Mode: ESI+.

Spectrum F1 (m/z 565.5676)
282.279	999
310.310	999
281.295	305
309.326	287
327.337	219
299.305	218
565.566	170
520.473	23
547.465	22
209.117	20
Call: [M+H]+ of C36H72N2O2; probably N-[2-(hexadecanoylamino)ethyl]octadecanamide, CCCCCCCCCCCCCCCCCC(=O)NCCNC(=O)CCCCCCCCCCCCCCC or a near isomer. Likely class: Fatty Acyls. Elutes at 438 s.
Possible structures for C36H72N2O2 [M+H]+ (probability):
- 73% N-[2-(hexadecanoylamino)ethyl]octadecanamide, CCCCCCCCCCCCCCCCCC(=O)NCCNC(=O)CCCCCCCCCCCCCCC
- 27% none of these
Peaks:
- 281.295: C18H37N2+
- 282.279: C18H36NO+
- 299.305: C18H39N2O+
- 309.326: C20H41N2+
- 310.310: C20H40NO+
- 327.337: C20H43N2O+
- 565.566: C36H73N2O2+ precursor

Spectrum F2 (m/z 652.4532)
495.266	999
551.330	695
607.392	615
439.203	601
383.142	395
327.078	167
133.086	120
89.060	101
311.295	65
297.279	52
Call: By mass alone: 133.086 C6H13O3+, 89.060 C4H9O2+. Elutes at 412 s.

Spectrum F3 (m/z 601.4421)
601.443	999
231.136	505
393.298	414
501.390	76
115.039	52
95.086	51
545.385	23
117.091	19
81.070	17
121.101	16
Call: C35H62NaO6+; most likely C35H62O6 as [M+Na]+. No structure assigned. This ion alone may not settle the call. Elutes at 418 s.
Peaks:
- 95.086: C7H11+
- 115.039: C5H7O3+
- 231.136: C13H20NaO2+
- 393.298: C22H42NaO4+
- 501.390: C30H54NaO4+ (loss of C5H8O2)
- 601.443: C35H62NaO6+ precursor

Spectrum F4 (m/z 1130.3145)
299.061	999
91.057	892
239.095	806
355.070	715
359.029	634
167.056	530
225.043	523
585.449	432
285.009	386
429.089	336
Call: Likely siloxane background ion. Elutes at 436 s.

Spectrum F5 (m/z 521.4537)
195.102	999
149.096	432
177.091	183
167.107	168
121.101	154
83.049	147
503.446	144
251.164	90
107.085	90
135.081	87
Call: Tentative composition C33H61O4+. Elutes at 440 s.
Peaks:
- 83.049: C5H7O+
- 107.085: C8H11+
- 121.101: C9H13+
- 135.081: C9H11O+
- 149.096: C10H13O+
- 167.107: C10H15O2+
- 177.091: C11H13O2+
- 195.102: C11H15O3+
- 251.164: C15H23O3+
- 503.446: C33H59O3+ (loss of H2O)

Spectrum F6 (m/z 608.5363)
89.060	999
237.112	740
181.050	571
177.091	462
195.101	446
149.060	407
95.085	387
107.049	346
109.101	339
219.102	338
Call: By mass alone: 109.101 C8H13+, 95.085 C7H11+, 89.060 C4H9O2+. Commonly read as 89.060 (polyethylene glycol unit), though other structures fit. Elutes at 424 s.

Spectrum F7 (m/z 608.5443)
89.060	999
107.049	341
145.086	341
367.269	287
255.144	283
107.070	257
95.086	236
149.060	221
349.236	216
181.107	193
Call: C34H74NO7+; most likely C34H70O7 as [M+NH4]+. No structure assigned. Elutes at 423 s.
Peaks:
- 95.086: C7H11+
- 107.049: C7H7O+
- 107.070: C4H11O3+
- 145.086: C7H13O3+
- 149.060: C9H9O2+
- 181.107: C7H17O5+
- 255.144: C10H23O7+
- 367.269: C18H39O7+

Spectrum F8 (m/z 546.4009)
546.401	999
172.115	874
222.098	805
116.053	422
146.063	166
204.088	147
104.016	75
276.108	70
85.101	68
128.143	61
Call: By mass alone: 128.143 C8H18N+, 85.101 C6H13+. Ranked ion formulas (unconfirmed): C30H60NO3S2+ (score 0.22, explains 98%). Elutes at 439 s.

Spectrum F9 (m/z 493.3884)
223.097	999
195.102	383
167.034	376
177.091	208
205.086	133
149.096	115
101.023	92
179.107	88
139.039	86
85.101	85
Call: Tentative composition C30H53O5+. Elutes at 417 s.
Peaks:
- 85.101: C6H13+
- 101.023: C4H5O3+
- 139.039: C7H7O3+
- 149.096: C10H13O+
- 167.034: C8H7O4+
- 177.091: C11H13O2+
- 179.107: C11H15O2+
- 195.102: C11H15O3+
- 205.086: C12H13O3+
- 223.097: C12H15O4+

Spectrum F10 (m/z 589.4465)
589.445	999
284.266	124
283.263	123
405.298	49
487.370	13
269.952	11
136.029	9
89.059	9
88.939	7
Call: Tentative composition C34H62NaO6+. This ion alone may not settle the call. Elutes at 431 s.
Peaks:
- 283.263: C18H35O2+
- 405.298: C23H42NaO4+ (loss of C11H20O2)
- 589.445: C34H62NaO6+ precursor

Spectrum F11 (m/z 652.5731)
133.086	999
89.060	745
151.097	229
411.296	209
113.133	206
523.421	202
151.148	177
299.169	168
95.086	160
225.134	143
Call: By mass alone: 151.148 C11H19+, 133.086 C6H13O3+, 113.133 C8H17+, 95.086 C7H11+, 89.060 C4H9O2+. Commonly read as 133.086 (polyethylene glycol unit), 89.060 (polyethylene glycol unit), though other structures fit. Elutes at 416 s.

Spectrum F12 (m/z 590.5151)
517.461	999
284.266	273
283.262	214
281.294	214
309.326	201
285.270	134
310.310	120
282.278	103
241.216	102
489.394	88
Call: Tentative composition C37H68NO4+. This ion alone may not settle the call. Elutes at 436 s.
Peaks:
- 241.216: C15H29O2+
- 282.278: C18H36NO+
- 283.262: C18H35O2+
- 310.310: C20H40NO+
- 489.394: C31H53O4+ (loss of C6H15N)
- 517.461: C34H61O3+ (loss of C3H7NO)

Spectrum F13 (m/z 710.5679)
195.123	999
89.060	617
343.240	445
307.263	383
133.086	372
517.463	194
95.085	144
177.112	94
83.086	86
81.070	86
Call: By mass alone: 95.085 C7H11+, 89.060 C4H9O2+, 83.086 C6H11+, 81.070 C6H9+. Commonly read as 89.060 (polyethylene glycol unit), though other structures fit. Elutes at 435 s.

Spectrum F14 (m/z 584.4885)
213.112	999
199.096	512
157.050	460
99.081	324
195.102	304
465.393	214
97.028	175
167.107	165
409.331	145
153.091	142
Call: C34H66NO6+; most likely C34H62O6 as [M+NH4]+. No structure assigned. Elutes at 438 s.
Peaks:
- 97.028: C5H5O2+
- 99.081: C6H11O+
- 153.091: C9H13O2+
- 157.050: C7H9O4+
- 167.107: C10H15O2+
- 195.102: C11H15O3+
- 199.096: C10H15O4+
- 213.112: C11H17O4+
- 409.331: C25H45O4+ (loss of C9H21NO2)
- 465.393: C29H53O4+ (loss of C5H13NO2)

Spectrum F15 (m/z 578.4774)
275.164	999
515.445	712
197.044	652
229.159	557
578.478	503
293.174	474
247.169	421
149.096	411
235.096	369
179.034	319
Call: C35H64NO5+; most likely C35H60O5 as [M+NH4]+. No structure assigned. Elutes at 418 s.
Peaks:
- 149.096: C10H13O+
- 179.034: C9H7O4+
- 197.044: C9H9O5+
- 229.159: C16H21O+
- 235.096: C13H15O4+
- 247.169: C16H23O2+
- 275.164: C17H23O3+
- 293.174: C17H25O4+
- 515.445: C34H59O3+ (loss of CH5NO2)
- 578.478: C35H64NO5+ precursor

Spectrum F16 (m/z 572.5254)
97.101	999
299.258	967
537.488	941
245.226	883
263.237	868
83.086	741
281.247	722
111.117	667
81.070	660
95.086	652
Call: C34H70NO5+; most likely C34H66O5 as [M+NH4]+. No structure assigned. A better scan would help confirm this. Elutes at 422 s.
Peaks:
- 81.070: C6H9+
- 83.086: C6H11+
- 95.086: C7H11+
- 97.101: C7H13+
- 111.117: C8H15+
- 245.226: C18H29+
- 263.237: C18H31O+
- 281.247: C18H33O2+
- 299.258: C18H35O3+
- 537.488: C34H65O4+ (loss of H2O + NH3)

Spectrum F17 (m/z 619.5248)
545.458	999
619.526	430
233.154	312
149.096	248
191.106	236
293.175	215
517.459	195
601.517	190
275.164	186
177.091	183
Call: By mass alone: 149.096 C10H13O+. Elutes at 449 s.

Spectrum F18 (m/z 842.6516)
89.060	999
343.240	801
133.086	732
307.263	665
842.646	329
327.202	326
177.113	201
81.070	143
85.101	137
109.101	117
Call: By mass alone: 109.101 C8H13+, 89.060 C4H9O2+, 85.101 C6H13+, 81.070 C6H9+. Commonly read as 89.060 (polyethylene glycol unit), though other structures fit. Elutes at 423 s.

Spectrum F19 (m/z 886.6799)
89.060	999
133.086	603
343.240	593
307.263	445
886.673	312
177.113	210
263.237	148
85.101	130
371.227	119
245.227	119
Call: By mass alone: 89.060 C4H9O2+, 85.101 C6H13+. Commonly read as 89.060 (polyethylene glycol unit), though other structures fit. Elutes at 420 s.

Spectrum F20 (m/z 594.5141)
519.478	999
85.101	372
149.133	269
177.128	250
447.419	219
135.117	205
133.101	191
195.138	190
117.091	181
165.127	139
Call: By mass alone: 149.133 C11H17+, 135.117 C10H15+, 133.101 C10H13+, 117.091 C6H13O2+, 85.101 C6H13+. Elutes at 408 s.

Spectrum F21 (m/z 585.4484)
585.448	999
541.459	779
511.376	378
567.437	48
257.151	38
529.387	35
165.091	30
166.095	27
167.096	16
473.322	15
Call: Tentative composition C35H62NaO5+. This ion alone may not settle the call. Elutes at 441 s.
Peaks:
- 257.151: C15H22NaO2+
- 511.376: C31H52NaO4+ (loss of C4H10O)
- 529.387: C31H54NaO5+ (loss of C4H8)
- 541.459: C34H62NaO3+ (loss of CO2)
- 567.437: C35H60NaO4+ (loss of H2O)
- 585.448: C35H62NaO5+ precursor

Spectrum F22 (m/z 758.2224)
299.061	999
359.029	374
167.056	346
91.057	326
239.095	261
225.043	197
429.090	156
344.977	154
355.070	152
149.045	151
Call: Likely siloxane background ion. Elutes at 426 s.

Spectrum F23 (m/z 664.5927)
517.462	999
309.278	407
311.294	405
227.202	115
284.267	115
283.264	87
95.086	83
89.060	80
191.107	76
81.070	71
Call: By mass alone: 95.086 C7H11+, 89.060 C4H9O2+, 81.070 C6H9+. Elutes at 414 s.

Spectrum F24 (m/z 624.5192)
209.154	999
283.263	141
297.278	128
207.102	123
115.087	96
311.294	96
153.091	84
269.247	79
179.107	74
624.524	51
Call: Ranked ion formulas (unconfirmed): C37H70NO6+ (score 0.84, explains 92%). The first would be C37H66O6 as [M+NH4]+. Assuming C37H70NO6+: fragments: 311.294 C20H39O2+, 297.278 C19H37O2+, 283.263 C18H35O2+, 269.247 C17H33O2+, 209.154 C13H21O2+, 207.102 C12H15O3+, 179.107 C11H15O2+, 153.091 C9H13O2+. Elutes at 417 s.

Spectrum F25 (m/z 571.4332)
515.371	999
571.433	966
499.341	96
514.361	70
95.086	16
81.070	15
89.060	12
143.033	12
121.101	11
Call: C34H60NaO5+; most likely C34H60O5 as [M+Na]+. No structure assigned. This ion alone may not settle the call. Elutes at 417 s.
Peaks:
- 499.341: C29H48NaO5+ (loss of C5H12)
- 515.371: C30H52NaO5+ (loss of C4H8)
- 571.433: C34H60NaO5+ precursor

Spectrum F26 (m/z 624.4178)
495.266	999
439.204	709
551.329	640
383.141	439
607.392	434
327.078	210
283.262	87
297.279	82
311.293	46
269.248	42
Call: Tentative composition C38H59NO4P+. Elutes at 413 s.
Possible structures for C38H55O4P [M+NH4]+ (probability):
- 17% CC(C)(C)c1ccc(OP(=O)(Oc2ccc(C(C)(C)C)cc2C(C)(C)C)Oc2ccc(C(C)(C)C)cc2C(C)(C)C)cc1 (in silico)
- 83% none of these
Peaks:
- 327.078: C18H16O4P+
- 383.141: C22H24O4P+
- 439.204: C26H32O4P+ (loss of C12H27N)
- 495.266: C30H40O4P+ (loss of C8H19N)
- 551.329: C34H48O4P+ (loss of C4H11N)
- 607.392: C38H56O4P+ (loss of NH3)

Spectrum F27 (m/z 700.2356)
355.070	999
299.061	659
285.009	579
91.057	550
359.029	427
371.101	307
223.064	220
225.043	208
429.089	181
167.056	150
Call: Likely siloxane background ion. Elutes at 425 s.

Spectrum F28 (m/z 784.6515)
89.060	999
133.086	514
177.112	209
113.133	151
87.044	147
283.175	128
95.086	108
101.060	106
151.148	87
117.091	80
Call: C42H90NO11+; most likely C42H86O11 as [M+NH4]+. No structure assigned. Elutes at 404 s.
Peaks:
- 87.044: C4H7O2+
- 95.086: C7H11+
- 101.060: C5H9O2+
- 113.133: C8H17+
- 117.091: C6H13O2+
- 151.148: C11H19+
- 283.175: C12H27O7+

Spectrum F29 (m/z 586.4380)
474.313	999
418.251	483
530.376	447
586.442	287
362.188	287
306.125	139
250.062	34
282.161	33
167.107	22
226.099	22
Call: C36H61NO3P+; most likely C36H60NO3P as [M+H]+. No structure assigned. Likely class: Benzene and substituted derivatives. Elutes at 425 s.
Possible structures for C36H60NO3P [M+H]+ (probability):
- 11% CCCCN(CCCC)P(=O)(Oc1ccc(C(C)(C)C)cc1C(C)(C)C)Oc1ccc(C(C)(C)C)cc1C(C)(C)C (in silico)
- 3% CC(C)(C)c1cc(C(C)(C)C)c(OP(N)(=O)Oc2c(C(C)(C)C)cc(C(C)(C)C)cc2C(C)(C)C)c(C(C)(C)C)c1 (in silico)
- 86% none of these
Peaks:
- 306.125: C16H21NO3P+
- 362.188: C20H29NO3P+
- 418.251: C24H37NO3P+ (loss of C12H24)
- 474.313: C28H45NO3P+ (loss of C8H16)
- 530.376: C32H53NO3P+ (loss of C4H8)
- 586.442: C36H61NO3P+ precursor

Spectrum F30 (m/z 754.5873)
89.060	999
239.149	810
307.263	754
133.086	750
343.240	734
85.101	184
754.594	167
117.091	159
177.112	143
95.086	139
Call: By mass alone: 133.086 C6H13O3+, 117.091 C6H13O2+, 95.086 C7H11+, 89.060 C4H9O2+, 85.101 C6H13+. Commonly read as 133.086 (polyethylene glycol unit), 89.060 (polyethylene glycol unit), though other structures fit. Elutes at 431 s.

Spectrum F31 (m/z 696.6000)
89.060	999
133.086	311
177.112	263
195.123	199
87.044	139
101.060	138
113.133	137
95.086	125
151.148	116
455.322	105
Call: Tentative composition C38H82NO9+. Elutes at 412 s.
Peaks:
- 87.044: C4H7O2+
- 95.086: C7H11+
- 101.060: C5H9O2+
- 113.133: C8H17+
- 151.148: C11H19+
- 195.123: C8H19O5+
- 455.322: C22H47O9+

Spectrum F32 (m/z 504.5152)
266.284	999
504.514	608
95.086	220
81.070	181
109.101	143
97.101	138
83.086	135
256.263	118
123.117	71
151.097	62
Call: Tentatively N-[(9Z,12Z)-octadeca-9,12-dienyl]hexadecanamide, CCCCCC=CCC=CCCCCCCCCNC(=O)CCCCCCCCCCCCCCC or a related isomer (C34H65NO, [M+H]+). Likely class: Fatty Acyls. Elutes at 437 s.
Possible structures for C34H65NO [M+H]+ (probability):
- 62% N-[(9Z,12Z)-octadeca-9,12-dienyl]hexadecanamide, CCCCCC=CCC=CCCCCCCCCNC(=O)CCCCCCCCCCCCCCC
- 38% none of these
Peaks:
- 81.070: C6H9+
- 83.086: C6H11+
- 95.086: C7H11+
- 97.101: C7H13+
- 109.101: C8H13+
- 123.117: C9H15+
- 256.263: C16H34NO+
- 266.284: C18H36N+
- 504.514: C34H66NO+ precursor

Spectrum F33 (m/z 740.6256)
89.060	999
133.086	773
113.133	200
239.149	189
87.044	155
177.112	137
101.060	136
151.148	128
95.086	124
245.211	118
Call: By mass alone: 151.148 C11H19+, 133.086 C6H13O3+, 113.133 C8H17+, 101.060 C5H9O2+, 95.086 C7H11+, 89.060 C4H9O2+, 87.044 C4H7O2+. Commonly read as 133.086 (polyethylene glycol unit), 89.060 (polyethylene glycol unit), though other structures fit. Elutes at 407 s.

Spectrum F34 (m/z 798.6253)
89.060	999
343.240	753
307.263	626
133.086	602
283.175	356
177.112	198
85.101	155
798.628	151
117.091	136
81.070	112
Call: By mass alone: 133.086 C6H13O3+, 89.060 C4H9O2+, 85.101 C6H13+, 81.070 C6H9+. Commonly read as 133.086 (polyethylene glycol unit), 89.060 (polyethylene glycol unit), though other structures fit. Elutes at 426 s.

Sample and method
Organism or sample type: Amycolatopsis
Acquired on: Q-Exactive
Preparation in this study: Cell culture extracts analysed by LC-MS/MS on a Q-Exactive instrument.
Study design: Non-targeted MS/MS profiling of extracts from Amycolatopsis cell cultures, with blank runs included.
Method: Q-Exactive LC-MS/MS
Material: cell culture extract
Title: Amycolatopsis Extracts
